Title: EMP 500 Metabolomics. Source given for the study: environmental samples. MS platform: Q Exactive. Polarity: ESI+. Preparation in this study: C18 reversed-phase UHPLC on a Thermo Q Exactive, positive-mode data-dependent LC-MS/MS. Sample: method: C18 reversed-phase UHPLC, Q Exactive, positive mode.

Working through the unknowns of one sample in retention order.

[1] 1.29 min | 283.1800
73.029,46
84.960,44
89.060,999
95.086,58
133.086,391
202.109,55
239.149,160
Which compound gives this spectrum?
Fragments with one fitting formula: 133.086 C6H13O3+, 95.086 C7H11+, 89.060 C4H9O2+. Often a marker: 133.086 (polyethylene glycol unit), 89.060 (polyethylene glycol unit); isomers are possible. Formula candidates: C10H27N4O3S+ (score 0.14, explains 71%). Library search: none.

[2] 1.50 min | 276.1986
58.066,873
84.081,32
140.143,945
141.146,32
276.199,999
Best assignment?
Formula candidates: C14H30NO2S+ (score 0.58, explains 75%). If right, neutral C14H29NO2S, [M+H]+. Assuming C14H30NO2S+: fragment formulas: 140.143 C9H18N+, 58.066 C3H8N+. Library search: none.

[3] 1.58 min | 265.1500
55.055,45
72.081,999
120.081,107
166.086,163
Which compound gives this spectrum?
Fragments with one fitting formula: 120.081 C8H10N+, 72.081 C4H10N+. No confident formula. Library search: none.

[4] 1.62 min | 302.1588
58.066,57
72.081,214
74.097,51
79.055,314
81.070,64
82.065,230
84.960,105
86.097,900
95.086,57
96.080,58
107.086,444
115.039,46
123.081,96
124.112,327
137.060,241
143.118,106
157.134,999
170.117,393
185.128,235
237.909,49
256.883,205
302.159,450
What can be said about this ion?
Losses from the precursor: C5H8O4 to 170.117. Fragments with one fitting formula: 157.134 C8H17N2O+, 143.118 C7H15N2O+, 124.112 C8H14N+, 123.081 C8H11O+, 107.086 C8H11+, 96.080 C6H10N+, 95.086 C7H11+, 86.097 C5H12N+, 82.065 C5H8N+, 81.070 C6H9+, 79.055 C6H7+, 74.097 C4H12N+, 72.081 C4H10N+, 58.066 C3H8N+. Often a marker: 86.097 (leucine or isoleucine immonium); isomers are possible. No confident formula. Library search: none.

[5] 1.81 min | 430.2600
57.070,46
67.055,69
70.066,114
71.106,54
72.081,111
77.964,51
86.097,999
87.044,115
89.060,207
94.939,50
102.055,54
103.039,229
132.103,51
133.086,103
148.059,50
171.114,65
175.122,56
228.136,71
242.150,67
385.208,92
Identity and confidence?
Fragments with one fitting formula: 133.086 C6H13O3+, 103.039 C4H7O3+, 102.055 C4H8NO2+, 89.060 C4H9O2+, 87.044 C4H7O2+, 86.097 C5H12N+, 72.081 C4H10N+, 70.066 C4H8N+, 67.055 C5H7+. Often a marker: 89.060 (polyethylene glycol unit), 86.097 (leucine or isoleucine immonium); isomers are possible. Formula candidates: C25H36NO5+ (score 0.18, explains 66%). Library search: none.

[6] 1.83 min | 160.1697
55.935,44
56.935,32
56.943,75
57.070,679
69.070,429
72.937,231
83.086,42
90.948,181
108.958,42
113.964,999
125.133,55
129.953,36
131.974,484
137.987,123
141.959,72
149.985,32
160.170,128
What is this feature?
Composition C9H22NO+; not identified further. Much of the strong signal is not assigned to this ion.

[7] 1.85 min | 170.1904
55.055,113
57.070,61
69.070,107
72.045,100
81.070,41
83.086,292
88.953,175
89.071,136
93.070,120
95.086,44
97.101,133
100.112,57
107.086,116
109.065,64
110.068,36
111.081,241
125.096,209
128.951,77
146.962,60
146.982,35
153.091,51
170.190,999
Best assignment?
Ion C11H24N+, likely [M+H]+ of C11H23N; structure open.

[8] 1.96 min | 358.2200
81.070,106 = C6H9+
86.096,199 = C5H12N+
87.044,336 = C4H7O2+
104.071,30
115.039,41 = C5H7O3+
123.117,244 = C9H15+
144.102,999 = C7H14NO2+
358.224,300 = C18H32NO6+ precursor
What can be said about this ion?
Ion C18H32NO6+, likely [M+H]+ of C18H31NO6; structure open. Estimated probability 0.70.

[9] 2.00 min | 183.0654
57.034,49 = C3H5O+
61.029,49 = C2H5O2+
67.055,38
69.034,390 = C4H5O+
72.937,127
83.049,97 = C5H7O+
85.029,88 = C4H5O2+ (loss of C5H6O2)
87.044,39
90.948,79
95.049,532 = C6H7O+ (loss of C3H4O3)
99.044,71 = C5H7O2+ (loss of C4H4O2)
111.044,64 = C6H7O2+ (loss of C3H4O2)
113.964,999
123.044,763 = C7H7O2+ (loss of C2H4O2)
123.080,37
129.055,48 = C6H9O3+ (loss of C3H2O)
131.974,427
140.047,181 = C7H8O3+•
141.959,184
155.070,242 = C8H11O3+ (loss of CO)
159.969,207
183.065,181 = C9H11O4+ precursor
Annotation?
Ion C9H11O4+, likely [M+H]+ of C9H10O4; structure open. Estimated probability 0.94.
Structure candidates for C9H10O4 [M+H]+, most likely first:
- 38% Syringaldehyde, COc1cc(C=O)cc(OC)c1O
- 62% something else

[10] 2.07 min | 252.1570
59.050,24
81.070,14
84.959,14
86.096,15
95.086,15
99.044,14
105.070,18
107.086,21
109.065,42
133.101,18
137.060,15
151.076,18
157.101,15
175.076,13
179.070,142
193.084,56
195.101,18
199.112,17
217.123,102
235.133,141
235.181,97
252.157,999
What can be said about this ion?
Composition C12H23NNaO3+; not identified further. Another ion of the same compound would help confirm this.

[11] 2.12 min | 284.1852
58.066,345
70.066,170
81.070,566 = C6H9+
86.060,87
89.060,627
93.070,96 = C7H9+
95.086,148 = C7H11+
99.044,164 = C5H7O2+
123.081,93 = C8H11O+
123.117,999 = C9H15+
133.086,319
145.050,143 = C6H9O4+
151.076,150 = C9H11O2+
152.107,88 = C9H14NO+
162.076,310 = C6H12NO4+
185.123,195
197.013,158
202.108,167 = C9H16NO4+ (loss of C6H10)
207.139,80 = C13H19O2+ (loss of C2H7NO2)
239.150,165
265.144,81
284.187,739 = C15H26NO4+ precursor
What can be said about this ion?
Best ion formula, uncertain: C15H26NO4+. Estimated probability 0.58.

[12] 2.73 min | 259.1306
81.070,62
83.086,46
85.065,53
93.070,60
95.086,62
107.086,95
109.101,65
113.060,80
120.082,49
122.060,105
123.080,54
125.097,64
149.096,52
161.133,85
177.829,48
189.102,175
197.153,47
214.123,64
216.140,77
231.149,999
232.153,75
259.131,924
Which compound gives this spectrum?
Composition C14H20NaO3+; not identified further. Another ion of the same compound would help confirm this.

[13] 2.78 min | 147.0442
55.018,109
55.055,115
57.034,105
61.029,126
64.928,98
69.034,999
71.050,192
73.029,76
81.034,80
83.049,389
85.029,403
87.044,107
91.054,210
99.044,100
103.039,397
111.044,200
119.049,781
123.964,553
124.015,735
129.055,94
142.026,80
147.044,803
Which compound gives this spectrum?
Composition C9H7O2+; not identified further. A better scan would help confirm this.

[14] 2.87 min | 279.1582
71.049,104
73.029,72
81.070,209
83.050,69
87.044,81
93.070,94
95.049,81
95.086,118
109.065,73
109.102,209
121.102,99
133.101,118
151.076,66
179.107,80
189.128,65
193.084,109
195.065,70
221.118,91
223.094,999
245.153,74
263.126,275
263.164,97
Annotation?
Best ion formula, uncertain: C16H23O4+. A better scan would help confirm this.

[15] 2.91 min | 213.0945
67.055,166 = C5H7+
69.070,173 = C5H9+
71.050,143 = C4H7O+
81.070,551 = C6H9+
83.086,283 = C6H11+
88.076,369
93.070,436 = C7H9+
95.086,675 = C7H11+
107.086,279 = C8H11+
109.101,391 = C8H13+
119.086,375 = C9H11+ (loss of C2H6O2S)
121.101,451 = C9H13+ (loss of C2H4O2S)
131.930,327
135.117,330 = C10H15+ (loss of CH2O2S)
149.940,999
155.053,795 = C8H11OS+ (loss of C3H6O)
157.013,785
157.101,138
177.127,376
185.045,980
195.138,345
213.094,619 = C11H17O2S+ precursor
Identity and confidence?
Best ion formula, uncertain: C11H17O2S+. A better scan would help confirm this. Estimated probability 0.78.
